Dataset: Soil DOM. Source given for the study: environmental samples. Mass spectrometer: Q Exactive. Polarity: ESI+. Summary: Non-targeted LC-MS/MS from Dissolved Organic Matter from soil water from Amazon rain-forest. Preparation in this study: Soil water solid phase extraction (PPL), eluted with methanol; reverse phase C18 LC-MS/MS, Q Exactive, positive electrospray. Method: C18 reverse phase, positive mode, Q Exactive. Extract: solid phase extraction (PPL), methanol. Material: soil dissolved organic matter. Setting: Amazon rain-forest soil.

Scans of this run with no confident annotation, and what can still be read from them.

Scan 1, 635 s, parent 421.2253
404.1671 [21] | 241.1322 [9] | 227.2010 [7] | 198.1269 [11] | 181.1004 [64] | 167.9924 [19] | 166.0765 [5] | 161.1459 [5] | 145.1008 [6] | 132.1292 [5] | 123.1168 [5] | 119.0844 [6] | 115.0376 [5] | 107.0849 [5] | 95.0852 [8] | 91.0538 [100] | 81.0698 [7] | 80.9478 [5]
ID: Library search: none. No formula scored well. Small ions: 145.1008 C11H13+, 95.0852 C7H11+, 91.0538 C7H7+, 81.0698 C6H9+. Commonly read as 91.0538 (benzyl or tropylium), though other structures fit.

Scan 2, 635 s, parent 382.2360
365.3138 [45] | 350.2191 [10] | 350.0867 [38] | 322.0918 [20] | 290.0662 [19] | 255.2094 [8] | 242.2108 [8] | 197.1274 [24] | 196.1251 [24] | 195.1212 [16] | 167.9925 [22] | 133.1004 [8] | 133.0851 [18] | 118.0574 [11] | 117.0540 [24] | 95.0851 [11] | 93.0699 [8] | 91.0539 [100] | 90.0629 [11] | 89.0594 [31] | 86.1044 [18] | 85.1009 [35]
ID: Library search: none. No formula scored well. Small ions: 133.1004 C10H13+, 133.0851 C6H13O3+, 117.0540 C5H9O3+, 95.0851 C7H11+, 93.0699 C7H9+, 91.0539 C7H7+, 89.0594 C4H9O2+, 85.1009 C6H13+. Commonly read as 133.0851 (polyethylene glycol unit), 91.0539 (benzyl or tropylium), 89.0594 (polyethylene glycol unit), though other structures fit.

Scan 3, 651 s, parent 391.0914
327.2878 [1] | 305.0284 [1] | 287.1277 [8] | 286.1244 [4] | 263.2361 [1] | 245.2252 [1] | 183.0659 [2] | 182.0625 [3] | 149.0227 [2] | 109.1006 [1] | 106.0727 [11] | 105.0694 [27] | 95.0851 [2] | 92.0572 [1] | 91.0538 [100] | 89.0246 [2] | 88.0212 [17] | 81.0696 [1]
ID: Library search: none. No formula scored well. Small ions: 105.0694 C8H9+, 91.0538 C7H7+. Commonly read as 91.0538 (benzyl or tropylium), though other structures fit.

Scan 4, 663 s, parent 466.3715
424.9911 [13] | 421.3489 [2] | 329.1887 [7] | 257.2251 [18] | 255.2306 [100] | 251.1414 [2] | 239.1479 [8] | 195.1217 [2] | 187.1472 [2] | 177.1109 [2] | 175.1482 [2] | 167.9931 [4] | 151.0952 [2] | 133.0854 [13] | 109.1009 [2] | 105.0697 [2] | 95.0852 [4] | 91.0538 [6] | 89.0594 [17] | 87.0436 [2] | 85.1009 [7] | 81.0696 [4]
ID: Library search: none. No formula scored well. Small ions: 133.0854 C6H13O3+, 91.0538 C7H7+, 89.0594 C4H9O2+, 85.1009 C6H13+. Commonly read as 89.0594 (polyethylene glycol unit), though other structures fit.

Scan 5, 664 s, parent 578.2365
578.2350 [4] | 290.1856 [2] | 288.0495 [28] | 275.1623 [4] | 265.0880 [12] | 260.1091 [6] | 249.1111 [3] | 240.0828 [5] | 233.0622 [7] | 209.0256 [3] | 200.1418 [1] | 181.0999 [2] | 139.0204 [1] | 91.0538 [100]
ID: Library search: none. No formula scored well. Small ions: 91.0538 C7H7+. Commonly read as 91.0538 (benzyl or tropylium), though other structures fit.

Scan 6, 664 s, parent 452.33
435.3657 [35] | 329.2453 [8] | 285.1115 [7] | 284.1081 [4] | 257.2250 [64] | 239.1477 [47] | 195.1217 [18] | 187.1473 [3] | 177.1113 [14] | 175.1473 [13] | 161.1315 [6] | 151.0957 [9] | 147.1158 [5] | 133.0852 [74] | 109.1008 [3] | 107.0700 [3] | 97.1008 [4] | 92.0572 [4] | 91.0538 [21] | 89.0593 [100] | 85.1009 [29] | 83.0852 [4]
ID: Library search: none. No formula scored well. Small ions: 161.1315 C12H17+, 151.0957 C6H15O4+, 133.0852 C6H13O3+, 91.0538 C7H7+, 89.0593 C4H9O2+, 85.1009 C6H13+. Commonly read as 133.0852 (polyethylene glycol unit), 91.0538 (benzyl or tropylium), 89.0593 (polyethylene glycol unit), though other structures fit.

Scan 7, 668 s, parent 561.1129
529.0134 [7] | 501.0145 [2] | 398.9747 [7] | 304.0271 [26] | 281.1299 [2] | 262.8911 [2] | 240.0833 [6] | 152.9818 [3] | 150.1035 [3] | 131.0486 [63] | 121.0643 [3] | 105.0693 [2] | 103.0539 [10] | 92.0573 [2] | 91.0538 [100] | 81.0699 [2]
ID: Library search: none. No formula scored well. Small ions: 103.0539 C8H7+, 91.0538 C7H7+. Commonly read as 91.0538 (benzyl or tropylium), though other structures fit.

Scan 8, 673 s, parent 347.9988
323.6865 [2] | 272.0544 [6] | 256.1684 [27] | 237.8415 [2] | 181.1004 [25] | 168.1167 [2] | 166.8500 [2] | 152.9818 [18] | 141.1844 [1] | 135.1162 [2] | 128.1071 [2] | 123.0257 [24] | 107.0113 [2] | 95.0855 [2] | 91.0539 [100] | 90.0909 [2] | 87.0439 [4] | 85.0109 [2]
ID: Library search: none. No formula scored well. Small ions: 91.0539 C7H7+. Commonly read as 91.0539 (benzyl or tropylium), though other structures fit.

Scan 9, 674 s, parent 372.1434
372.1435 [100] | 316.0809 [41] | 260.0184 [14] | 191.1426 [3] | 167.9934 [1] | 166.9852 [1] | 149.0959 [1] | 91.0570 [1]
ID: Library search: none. No formula scored well.

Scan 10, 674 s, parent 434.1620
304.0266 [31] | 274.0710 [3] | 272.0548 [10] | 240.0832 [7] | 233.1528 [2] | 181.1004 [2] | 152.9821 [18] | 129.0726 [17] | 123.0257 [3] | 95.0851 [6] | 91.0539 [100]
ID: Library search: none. No formula scored well. Small ions: 95.0851 C7H11+, 91.0539 C7H7+. Commonly read as 91.0539 (benzyl or tropylium), though other structures fit.

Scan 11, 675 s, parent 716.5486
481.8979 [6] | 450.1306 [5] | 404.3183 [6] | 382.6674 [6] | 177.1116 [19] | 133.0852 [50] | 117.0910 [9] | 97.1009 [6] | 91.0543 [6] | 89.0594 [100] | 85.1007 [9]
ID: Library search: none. No formula scored well. Small ions: 133.0852 C6H13O3+, 117.0910 C6H13O2+, 97.1009 C7H13+, 91.0543 C7H7+, 89.0594 C4H9O2+, 85.1007 C6H13+. Commonly read as 133.0852 (polyethylene glycol unit), 89.0594 (polyethylene glycol unit), though other structures fit.

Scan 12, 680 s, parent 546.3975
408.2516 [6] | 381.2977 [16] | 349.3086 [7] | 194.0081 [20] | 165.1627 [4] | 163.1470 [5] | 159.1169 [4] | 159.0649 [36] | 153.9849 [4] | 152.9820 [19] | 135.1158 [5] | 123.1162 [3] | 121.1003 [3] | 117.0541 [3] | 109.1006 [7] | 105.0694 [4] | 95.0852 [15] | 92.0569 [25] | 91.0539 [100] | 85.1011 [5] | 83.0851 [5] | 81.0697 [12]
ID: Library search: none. No formula scored well. Small ions: 159.0649 C7H11O4+, 135.1158 C10H15+, 109.1006 C8H13+, 95.0852 C7H11+, 91.0539 C7H7+, 85.1011 C6H13+, 81.0697 C6H9+. Commonly read as 91.0539 (benzyl or tropylium), though other structures fit.

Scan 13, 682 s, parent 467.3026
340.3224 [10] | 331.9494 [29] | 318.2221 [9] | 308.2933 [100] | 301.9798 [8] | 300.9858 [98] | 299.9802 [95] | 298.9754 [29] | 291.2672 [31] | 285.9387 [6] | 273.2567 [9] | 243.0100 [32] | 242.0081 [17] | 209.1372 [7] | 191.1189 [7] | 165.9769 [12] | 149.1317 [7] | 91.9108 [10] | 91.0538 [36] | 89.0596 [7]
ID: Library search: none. No formula scored well. Small ions: 149.1317 C11H17+, 91.0538 C7H7+, 89.0596 C4H9O2+. Commonly read as 91.0538 (benzyl or tropylium), though other structures fit.

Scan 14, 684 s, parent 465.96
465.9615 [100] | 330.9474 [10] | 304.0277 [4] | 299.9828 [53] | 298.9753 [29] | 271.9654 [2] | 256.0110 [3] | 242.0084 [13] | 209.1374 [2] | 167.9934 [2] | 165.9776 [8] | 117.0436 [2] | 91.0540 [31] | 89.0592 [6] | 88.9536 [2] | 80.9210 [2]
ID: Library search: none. No formula scored well. Small ions: 91.0540 C7H7+, 89.0592 C4H9O2+. Commonly read as 91.0540 (benzyl or tropylium), though other structures fit.

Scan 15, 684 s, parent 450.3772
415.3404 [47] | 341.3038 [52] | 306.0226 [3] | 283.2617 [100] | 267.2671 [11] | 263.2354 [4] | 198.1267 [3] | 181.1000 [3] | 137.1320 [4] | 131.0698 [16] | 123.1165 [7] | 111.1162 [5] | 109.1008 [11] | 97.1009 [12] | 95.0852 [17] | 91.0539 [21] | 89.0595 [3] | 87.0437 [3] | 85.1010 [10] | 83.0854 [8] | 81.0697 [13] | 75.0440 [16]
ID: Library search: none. No formula scored well. Small ions: 131.0698 C6H11O3+, 123.1165 C9H15+, 111.1162 C8H15+, 109.1008 C8H13+, 97.1009 C7H13+, 95.0852 C7H11+, 91.0539 C7H7+, 85.1010 C6H13+, 83.0854 C6H11+, 81.0697 C6H9+, 75.0440 C3H7O2+. Commonly read as 91.0539 (benzyl or tropylium), though other structures fit.

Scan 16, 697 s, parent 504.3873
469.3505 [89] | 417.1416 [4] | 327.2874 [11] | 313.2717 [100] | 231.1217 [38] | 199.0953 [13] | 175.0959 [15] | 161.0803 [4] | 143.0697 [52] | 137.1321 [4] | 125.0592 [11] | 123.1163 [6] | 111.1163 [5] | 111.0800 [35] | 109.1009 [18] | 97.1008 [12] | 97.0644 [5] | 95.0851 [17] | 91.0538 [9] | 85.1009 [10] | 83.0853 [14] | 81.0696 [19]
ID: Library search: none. No formula scored well. Small ions: 143.0697 C7H11O3+, 125.0592 C7H9O2+, 123.1163 C9H15+, 111.0800 C7H11O+, 109.1009 C8H13+, 97.1008 C7H13+, 95.0851 C7H11+, 91.0538 C7H7+, 85.1009 C6H13+, 83.0853 C6H11+, 81.0696 C6H9+.

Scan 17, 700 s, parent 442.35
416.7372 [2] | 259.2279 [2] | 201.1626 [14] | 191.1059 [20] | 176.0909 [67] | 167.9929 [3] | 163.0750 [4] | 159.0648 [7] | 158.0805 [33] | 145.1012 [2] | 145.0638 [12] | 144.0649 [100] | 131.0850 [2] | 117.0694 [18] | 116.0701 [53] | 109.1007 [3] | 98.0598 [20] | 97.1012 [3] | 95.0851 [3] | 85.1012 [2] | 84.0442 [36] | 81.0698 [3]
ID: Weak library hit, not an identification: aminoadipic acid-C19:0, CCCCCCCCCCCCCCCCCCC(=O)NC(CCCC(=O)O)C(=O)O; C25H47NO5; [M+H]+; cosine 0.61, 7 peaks. No formula scored well. Small ions: 159.0648 C7H11O4+, 158.0805 C7H12NO3+, 145.0638 C10H9O+, 144.0649 C6H10NO3+, 117.0694 C9H9+, 116.0701 C5H10NO2+, 98.0598 C5H8NO+, 84.0442 C4H6NO+. Commonly read as 84.0442 (glutamate or glutamine fragment), though other structures fit.

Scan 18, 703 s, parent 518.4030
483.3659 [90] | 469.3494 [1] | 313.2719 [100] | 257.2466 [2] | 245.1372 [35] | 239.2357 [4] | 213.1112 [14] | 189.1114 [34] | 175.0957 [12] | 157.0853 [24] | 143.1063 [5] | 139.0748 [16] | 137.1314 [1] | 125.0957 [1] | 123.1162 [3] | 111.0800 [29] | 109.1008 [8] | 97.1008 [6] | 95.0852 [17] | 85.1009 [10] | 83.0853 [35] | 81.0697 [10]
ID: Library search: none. No formula scored well. Small ions: 157.0853 C8H13O3+, 139.0748 C8H11O2+, 111.0800 C7H11O+, 109.1008 C8H13+, 97.1008 C7H13+, 95.0852 C7H11+, 85.1009 C6H13+, 83.0853 C6H11+, 81.0697 C6H9+.

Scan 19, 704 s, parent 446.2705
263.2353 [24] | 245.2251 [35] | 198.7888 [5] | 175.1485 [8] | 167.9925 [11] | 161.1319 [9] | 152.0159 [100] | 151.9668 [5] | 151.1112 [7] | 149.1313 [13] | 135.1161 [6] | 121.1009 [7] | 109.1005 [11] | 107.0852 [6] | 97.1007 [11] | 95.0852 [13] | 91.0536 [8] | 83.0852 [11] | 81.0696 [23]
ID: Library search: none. No formula scored well. Small ions: 161.1319 C12H17+, 151.1112 C10H15O+, 149.1313 C11H17+, 135.1161 C10H15+, 121.1009 C9H13+, 109.1005 C8H13+, 107.0852 C8H11+, 97.1007 C7H13+, 95.0852 C7H11+, 91.0536 C7H7+, 83.0852 C6H11+, 81.0696 C6H9+.

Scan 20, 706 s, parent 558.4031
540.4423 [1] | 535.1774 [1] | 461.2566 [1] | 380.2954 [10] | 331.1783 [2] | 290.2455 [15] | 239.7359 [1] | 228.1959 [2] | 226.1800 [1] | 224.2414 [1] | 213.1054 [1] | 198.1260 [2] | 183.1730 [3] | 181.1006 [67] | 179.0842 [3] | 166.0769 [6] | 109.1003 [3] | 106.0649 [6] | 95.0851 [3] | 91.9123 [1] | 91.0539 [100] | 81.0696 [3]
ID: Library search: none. No formula scored well. Small ions: 106.0649 C7H8N+, 91.0539 C7H7+. Commonly read as 91.0539 (benzyl or tropylium), though other structures fit.

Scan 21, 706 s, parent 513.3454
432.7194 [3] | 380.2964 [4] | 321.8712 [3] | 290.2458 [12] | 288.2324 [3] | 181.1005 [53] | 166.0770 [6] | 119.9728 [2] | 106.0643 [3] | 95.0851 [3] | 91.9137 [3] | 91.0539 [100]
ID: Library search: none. No formula scored well. Small ions: 91.0539 C7H7+. Commonly read as 91.0539 (benzyl or tropylium), though other structures fit.

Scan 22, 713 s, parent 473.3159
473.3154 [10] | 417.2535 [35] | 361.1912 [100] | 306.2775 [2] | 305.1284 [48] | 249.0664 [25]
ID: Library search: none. No formula scored well.
